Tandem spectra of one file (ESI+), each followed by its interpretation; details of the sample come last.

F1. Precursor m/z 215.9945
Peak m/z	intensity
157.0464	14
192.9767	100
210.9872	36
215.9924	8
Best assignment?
Likely inorganic or metal-containing ion. (p = 0.80). tR 34 s.

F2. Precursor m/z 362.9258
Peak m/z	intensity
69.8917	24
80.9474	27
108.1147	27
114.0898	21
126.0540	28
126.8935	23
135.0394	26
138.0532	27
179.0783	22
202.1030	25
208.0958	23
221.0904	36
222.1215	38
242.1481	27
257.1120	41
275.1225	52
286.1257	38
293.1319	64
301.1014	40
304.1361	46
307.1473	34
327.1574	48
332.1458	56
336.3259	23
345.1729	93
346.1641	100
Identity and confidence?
Likely inorganic or metal-containing ion. This scan alone may not settle the call. (p = 0.78). tR 36 s.

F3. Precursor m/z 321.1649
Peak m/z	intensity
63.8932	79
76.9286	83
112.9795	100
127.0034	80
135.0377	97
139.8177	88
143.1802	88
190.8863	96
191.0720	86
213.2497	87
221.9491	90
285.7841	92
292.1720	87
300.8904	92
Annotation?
Ion formula probably C13H25N2O7+. Another ion of the same compound would help confirm this. tR 37 s.

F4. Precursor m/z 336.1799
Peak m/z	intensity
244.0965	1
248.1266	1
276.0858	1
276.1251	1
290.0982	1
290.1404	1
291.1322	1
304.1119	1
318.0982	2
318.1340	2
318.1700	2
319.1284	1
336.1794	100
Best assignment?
Ion formula probably C18H26NO5+. Another ion of the same compound would help confirm this. tR 39 s.

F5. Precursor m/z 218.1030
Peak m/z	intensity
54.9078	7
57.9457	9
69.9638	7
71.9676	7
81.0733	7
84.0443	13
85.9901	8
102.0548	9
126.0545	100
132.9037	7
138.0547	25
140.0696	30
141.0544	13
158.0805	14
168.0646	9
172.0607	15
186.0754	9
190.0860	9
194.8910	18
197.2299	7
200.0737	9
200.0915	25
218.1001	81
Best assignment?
Neutral losses: H2O to 200.0915, C2H6O to 172.0607. By mass alone: 158.0805 C7H12NO3+, 141.0544 C7H9O3+, 126.0545 C6H8NO2+, 102.0548 C4H8NO2+, 84.0443 C4H6NO+. No formula scored well. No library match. tR 44 s.

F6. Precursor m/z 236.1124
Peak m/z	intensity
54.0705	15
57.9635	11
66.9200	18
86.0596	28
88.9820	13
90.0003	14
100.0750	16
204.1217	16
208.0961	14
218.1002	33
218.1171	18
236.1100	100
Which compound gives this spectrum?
Ion formula probably C9H18NO6+. tR 48 s.

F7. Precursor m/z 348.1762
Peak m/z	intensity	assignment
110.0594	2	C6H8NO+
128.0702	4	C6H10NO2+
134.0595	3	C8H8NO+
135.0439	3	C8H7O2+
138.0545	2	C7H8NO2+
152.0703	3	C8H10NO2+
168.0651	2	C8H10NO3+
193.0968	3
194.0805	11
195.0640	5
196.0598	3
211.1068	3	C10H15N2O3+
212.0911	6	C10H14NO4+
235.1069	12	C12H15N2O3+
236.0907	7	C12H14NO4+
253.1173	8	C12H17N2O4+ loss of C2H9NO3
254.1012	5	C12H16NO5+ loss of C2H10N2O2
271.1285	6	C12H19N2O5+ loss of C2H7NO2
272.1120	5	C12H18NO6+ loss of C2H8N2O
289.1386	7	C12H21N2O6+ loss of C2H5NO
290.1223	9	C12H20NO7+ loss of C2H6N2
294.1439	2	C14H20N3O4+ loss of 3 H2O
295.1280	7	C14H19N2O5+ loss of 2 H2O + NH3
312.1545	3	C14H22N3O5+ loss of 2 H2O
313.1382	14	C14H21N2O6+ loss of H2O + NH3
330.1653	17	C14H24N3O6+ loss of H2O
331.1491	27	C14H23N2O7+ loss of NH3
348.1765	100	C14H26N3O7+ (precursor)
What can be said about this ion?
Ion formula probably C14H26N3O7+. (p = 0.64). tR 51 s.

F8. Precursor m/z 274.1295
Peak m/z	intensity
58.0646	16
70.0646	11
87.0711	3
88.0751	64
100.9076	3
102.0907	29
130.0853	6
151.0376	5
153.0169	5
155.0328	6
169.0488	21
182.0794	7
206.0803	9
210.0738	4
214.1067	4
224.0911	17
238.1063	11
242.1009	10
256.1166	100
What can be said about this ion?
By mass alone: 102.0907 C5H12NO+, 88.0751 C4H10NO+, 70.0646 C4H8N+, 58.0646 C3H8N+. No formula scored well. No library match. tR 52 s.

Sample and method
Source given for the study: environmental samples
Instrument: Q Exactive
Run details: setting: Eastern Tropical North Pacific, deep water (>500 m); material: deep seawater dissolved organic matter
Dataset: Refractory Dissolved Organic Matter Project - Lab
Keywords: dissolved organic matter
